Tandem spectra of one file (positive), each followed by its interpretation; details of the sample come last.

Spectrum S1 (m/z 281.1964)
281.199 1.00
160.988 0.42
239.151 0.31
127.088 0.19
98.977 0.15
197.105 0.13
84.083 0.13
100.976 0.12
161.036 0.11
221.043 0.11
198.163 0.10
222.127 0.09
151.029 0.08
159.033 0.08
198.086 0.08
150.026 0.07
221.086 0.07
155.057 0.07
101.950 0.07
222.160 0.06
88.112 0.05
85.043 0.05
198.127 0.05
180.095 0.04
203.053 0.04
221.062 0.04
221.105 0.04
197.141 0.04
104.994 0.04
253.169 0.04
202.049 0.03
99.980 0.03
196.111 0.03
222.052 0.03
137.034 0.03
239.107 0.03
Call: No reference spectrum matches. Formula: undetermined. Precursor loses C3H6 to 239.151. Low-mass fragments fit 127.088 C6H11N2O+, 88.112 C5H14N+. RT = 16.0 min

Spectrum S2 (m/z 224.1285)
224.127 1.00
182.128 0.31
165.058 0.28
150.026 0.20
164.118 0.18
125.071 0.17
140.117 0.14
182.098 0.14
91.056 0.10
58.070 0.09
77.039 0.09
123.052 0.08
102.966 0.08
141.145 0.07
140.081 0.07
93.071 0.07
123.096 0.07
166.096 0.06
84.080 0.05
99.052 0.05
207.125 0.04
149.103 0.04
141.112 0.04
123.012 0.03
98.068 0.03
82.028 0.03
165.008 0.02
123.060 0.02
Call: Best ion formula, uncertain: C12H18NO3+. RT = 18.0 min

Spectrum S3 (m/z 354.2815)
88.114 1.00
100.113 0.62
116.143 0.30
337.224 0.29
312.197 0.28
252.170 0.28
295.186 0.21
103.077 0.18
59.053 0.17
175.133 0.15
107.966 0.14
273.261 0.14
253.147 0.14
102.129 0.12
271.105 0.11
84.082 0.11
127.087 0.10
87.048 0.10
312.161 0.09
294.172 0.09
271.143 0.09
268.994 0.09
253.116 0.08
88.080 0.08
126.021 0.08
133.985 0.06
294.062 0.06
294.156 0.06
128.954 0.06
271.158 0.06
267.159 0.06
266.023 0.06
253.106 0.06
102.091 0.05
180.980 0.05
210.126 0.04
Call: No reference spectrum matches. Formula: undetermined. Low-mass fragments fit 127.087 C6H11N2O+, 116.143 C7H18N+, 102.129 C6H16N+, 100.113 C6H14N+. RT = 16.9 min

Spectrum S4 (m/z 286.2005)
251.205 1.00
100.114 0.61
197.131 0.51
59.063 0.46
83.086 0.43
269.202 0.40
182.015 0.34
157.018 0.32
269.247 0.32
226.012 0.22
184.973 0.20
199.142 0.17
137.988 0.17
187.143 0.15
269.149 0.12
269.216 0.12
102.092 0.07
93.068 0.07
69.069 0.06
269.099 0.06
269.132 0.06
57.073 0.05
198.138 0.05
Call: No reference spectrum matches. Formula: undetermined. Low-mass fragments fit 83.086 C6H11+, 69.069 C5H9+. RT = 18.3 min

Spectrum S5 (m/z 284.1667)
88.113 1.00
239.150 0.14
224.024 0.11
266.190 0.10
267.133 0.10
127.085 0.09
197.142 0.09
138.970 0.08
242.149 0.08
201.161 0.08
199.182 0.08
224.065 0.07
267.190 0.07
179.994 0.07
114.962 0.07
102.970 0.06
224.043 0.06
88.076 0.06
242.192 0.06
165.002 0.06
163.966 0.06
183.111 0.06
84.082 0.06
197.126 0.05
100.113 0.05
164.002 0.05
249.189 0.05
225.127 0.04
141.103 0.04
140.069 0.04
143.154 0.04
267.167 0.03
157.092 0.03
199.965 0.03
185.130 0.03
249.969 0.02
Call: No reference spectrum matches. Formula: undetermined. Low-mass fragments fit 100.113 C6H14N+, 88.113 C5H14N+, 88.076 C4H10NO+. RT = 17.7 min

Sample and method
Species: Homo sapiens
This injection: clinical group: healthy control; material: plasma; method: reversed-phase LC-MS, positive mode, QTOF; treatment: rest
Data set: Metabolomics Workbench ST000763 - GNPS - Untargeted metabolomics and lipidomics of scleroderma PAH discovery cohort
